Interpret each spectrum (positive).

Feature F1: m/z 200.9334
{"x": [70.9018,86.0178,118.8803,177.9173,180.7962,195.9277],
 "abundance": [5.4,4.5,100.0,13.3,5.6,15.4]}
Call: Likely inorganic or metal-containing ion. (p = 0.80). Retention time: 77 s.

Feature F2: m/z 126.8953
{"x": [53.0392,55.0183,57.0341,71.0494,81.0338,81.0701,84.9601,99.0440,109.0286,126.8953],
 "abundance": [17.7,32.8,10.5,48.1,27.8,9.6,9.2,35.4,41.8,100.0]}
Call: Unknown. Retention time: 83 s.

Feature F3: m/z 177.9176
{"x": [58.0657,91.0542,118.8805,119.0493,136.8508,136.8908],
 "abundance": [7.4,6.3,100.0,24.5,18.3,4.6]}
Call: Not annotated. Retention time: 91 s.

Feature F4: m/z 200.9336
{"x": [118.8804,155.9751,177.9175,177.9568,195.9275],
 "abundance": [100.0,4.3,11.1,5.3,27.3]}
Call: Likely inorganic or metal-containing ion. (p = 0.80). Retention time: 99 s.

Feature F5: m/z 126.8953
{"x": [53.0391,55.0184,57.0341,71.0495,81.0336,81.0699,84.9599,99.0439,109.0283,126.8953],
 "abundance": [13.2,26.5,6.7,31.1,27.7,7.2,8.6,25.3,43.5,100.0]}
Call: No annotation. Retention time: 105 s.

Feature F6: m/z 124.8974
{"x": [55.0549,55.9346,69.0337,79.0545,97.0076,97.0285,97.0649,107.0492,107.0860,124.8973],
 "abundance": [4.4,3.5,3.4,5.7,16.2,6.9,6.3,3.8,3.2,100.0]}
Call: Unknown. Retention time: 111 s.

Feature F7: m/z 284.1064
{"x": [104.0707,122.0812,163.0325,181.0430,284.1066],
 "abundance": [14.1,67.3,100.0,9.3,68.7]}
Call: Tentative formulas, best first: C12H18N3O3S+ (73% of fragment height). Top candidate: [M+H]+ of C12H17N3O3S. Assuming C12H18N3O3S+: fragment formulas: 181.0430 C8H9N2OS+, 163.0325 C8H7N2S+, 122.0812 C4H12NO3+, 104.0707 C4H10NO2+. Retention time: 123 s.

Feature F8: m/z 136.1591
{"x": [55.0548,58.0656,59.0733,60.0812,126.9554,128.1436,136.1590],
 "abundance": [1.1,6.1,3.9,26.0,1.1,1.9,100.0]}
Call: Not annotated. Retention time: 139 s.

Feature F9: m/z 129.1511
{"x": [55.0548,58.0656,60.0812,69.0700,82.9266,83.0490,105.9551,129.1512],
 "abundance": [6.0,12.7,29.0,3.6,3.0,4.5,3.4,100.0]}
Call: Fragments with one fitting formula: 60.0812 C3H10N+, 58.0656 C3H8N+. Retention time: 141 s.

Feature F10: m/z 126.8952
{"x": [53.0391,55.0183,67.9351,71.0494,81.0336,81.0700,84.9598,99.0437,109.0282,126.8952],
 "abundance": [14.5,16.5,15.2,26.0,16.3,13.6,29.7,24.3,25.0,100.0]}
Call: No confident match or formula. Retention time: 150 s.

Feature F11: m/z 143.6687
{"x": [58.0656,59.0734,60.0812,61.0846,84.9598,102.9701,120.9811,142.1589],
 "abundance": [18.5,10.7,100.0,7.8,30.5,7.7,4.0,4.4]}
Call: Unassigned. Retention time: 161 s.

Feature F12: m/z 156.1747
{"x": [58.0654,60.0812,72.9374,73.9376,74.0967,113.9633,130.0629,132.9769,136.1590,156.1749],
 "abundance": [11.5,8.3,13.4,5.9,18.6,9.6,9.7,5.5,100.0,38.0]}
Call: Ion formula probably C10H22N+. Retention time: 164 s.

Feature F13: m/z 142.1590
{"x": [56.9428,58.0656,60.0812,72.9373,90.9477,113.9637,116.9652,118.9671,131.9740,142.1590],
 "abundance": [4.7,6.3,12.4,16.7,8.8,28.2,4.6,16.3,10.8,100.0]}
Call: Ion formula probably C9H20N+. Retention time: 165 s.

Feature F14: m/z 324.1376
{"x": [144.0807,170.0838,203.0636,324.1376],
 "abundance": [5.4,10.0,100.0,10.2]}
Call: Tentative formulas, best first: C15H22N3O3S+ (100% of fragment height). Top candidate: [M+H]+ of C15H21N3O3S. Assuming C15H22N3O3S+: main product ions: 203.0636 C11H11N2S+, 144.0807 C10H10N+. Retention time: 175 s.

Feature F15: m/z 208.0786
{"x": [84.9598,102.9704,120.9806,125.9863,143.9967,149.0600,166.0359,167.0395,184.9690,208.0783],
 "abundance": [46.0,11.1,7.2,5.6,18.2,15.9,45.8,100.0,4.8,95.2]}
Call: Ion formula probably C11H12NO3+. What was isolated is the M+2 isotope of that ion. Retention time: 178 s.

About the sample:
Source given for the study: environmental samples
MS platform: Q Exactive
Method: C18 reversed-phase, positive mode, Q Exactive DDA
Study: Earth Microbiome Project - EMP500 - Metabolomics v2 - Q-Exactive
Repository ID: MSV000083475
